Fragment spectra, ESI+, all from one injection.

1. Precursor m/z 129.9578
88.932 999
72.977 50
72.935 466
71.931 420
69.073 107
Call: Likely iron adduct ion: FeH2N4O+. Confidence 0.74. RT = 2.9 min

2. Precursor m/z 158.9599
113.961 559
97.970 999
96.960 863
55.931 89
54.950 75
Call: Likely inorganic or metal-containing ion. Confidence 0.80. RT = 7.1 min

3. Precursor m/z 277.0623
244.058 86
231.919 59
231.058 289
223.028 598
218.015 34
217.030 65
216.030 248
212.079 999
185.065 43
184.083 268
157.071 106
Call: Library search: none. No formula scored well. Mass differences fit CH2O2 to 231.058, 3 H2O to 223.028. RT = 9.2 min

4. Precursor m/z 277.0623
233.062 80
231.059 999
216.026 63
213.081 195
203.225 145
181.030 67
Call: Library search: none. Candidate ion formulas, none certain: C14H14O4P+ 0.47. RT = 11.7 min

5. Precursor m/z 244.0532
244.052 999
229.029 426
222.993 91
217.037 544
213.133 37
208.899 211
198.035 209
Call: Ion formula probably C12H10N3OS+. May be an in-source fragment. RT = 13.5 min

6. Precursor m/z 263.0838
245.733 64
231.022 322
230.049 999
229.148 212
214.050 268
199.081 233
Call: Likely COc1cc(-c2ccccn2)nc(CO)c1SC (C13H14N2O2S, [M+H]+). RT = 13.7 min

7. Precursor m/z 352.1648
333.993 334
332.997 222
315.976 149
289.129 536
272.847 89
265.255 77
238.960 651
193.001 55
159.092 681 C10H11N2+
146.058 999 C4H8N3O3+
144.080 800 C10H10N+
132.070 704
130.065 637 C9H8N+
Call: Ion formula probably C20H22N3O3+. Confidence 0.68. RT = 14.2 min.
Candidates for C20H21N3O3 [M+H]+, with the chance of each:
- Trp-Phe, NC(Cc1c[nH]c2ccccc12)C(=O)NC(Cc1ccccc1)C(=O)O (0.17)
- H-phe-trp-oh, NC(Cc1ccccc1)C(=O)NC(Cc1c[nH]c2ccccc12)C(=O)O (0.11)
- not listed (0.72)

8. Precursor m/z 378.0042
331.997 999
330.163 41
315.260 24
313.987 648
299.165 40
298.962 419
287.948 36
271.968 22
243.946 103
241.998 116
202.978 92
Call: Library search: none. Candidate ion formulas, none certain: C16H10Cl2N3O4+ 0.15. Mass differences fit CH2O2 to 331.997, CH2O2 + H2O to 313.987. RT = 14.4 min

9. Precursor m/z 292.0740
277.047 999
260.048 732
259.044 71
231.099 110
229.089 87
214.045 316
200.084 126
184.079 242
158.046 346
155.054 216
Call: The ion is C13H14N3O3S+. This scan alone may not settle the call. RT = 14.5 min

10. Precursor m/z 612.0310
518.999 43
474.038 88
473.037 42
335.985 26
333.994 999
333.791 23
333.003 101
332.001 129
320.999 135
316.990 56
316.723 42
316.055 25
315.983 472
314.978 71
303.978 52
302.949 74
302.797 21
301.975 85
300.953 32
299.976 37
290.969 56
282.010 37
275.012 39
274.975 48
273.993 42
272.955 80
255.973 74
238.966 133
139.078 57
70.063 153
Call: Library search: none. Candidate ion formulas, none certain: C19H18NO22+ 0.10. Fragments with one fitting formula: 70.063 C4H8N+. Possible markers: 70.063 (proline immonium). RT = 14.9 min

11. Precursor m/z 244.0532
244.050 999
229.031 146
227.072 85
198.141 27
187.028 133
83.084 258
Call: Ion formula probably C12H10N3OS+. May be an in-source fragment. RT = 15.1 min

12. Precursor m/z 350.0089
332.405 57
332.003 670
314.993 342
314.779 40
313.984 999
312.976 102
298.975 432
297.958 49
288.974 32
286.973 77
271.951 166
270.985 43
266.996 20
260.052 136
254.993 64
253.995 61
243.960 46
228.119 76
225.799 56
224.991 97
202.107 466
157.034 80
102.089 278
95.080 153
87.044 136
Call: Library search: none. No formula scored well. Mass differences fit 2 H2O to 313.984. Fragments with one fitting formula: 87.044 C4H7O2+. RT = 15.2 min

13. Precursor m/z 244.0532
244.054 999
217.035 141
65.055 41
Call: Ion formula probably C12H10N3OS+. May be an in-source fragment. RT = 16.2 min

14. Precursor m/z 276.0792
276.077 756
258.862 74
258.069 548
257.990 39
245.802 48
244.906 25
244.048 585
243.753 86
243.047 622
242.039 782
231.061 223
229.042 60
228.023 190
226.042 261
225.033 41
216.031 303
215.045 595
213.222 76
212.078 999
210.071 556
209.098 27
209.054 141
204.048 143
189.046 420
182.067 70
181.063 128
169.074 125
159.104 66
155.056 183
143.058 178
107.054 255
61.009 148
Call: Ion formula probably C13H14N3O2S+. RT = 16.5 min

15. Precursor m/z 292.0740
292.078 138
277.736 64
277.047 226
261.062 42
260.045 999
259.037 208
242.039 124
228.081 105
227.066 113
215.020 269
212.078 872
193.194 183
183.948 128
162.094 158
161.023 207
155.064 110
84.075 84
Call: The ion is C13H14N3O3S+. This scan alone may not settle the call. Some main peaks are unassigned, so the spectrum may be mixed. RT = 16.5 min

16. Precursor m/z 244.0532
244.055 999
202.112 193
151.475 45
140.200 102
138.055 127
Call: Ion formula probably C12H10N3OS+. May be an in-source fragment. RT = 16.7 min

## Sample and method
Organism or sample type: Streptomyces sp.
Mass spectrometer: 6530A Q-TOF LC/MS
Latitude and longitude as deposited: 26.59 N, 102.03 W
Title: Mexican Actinobacterial Isolates
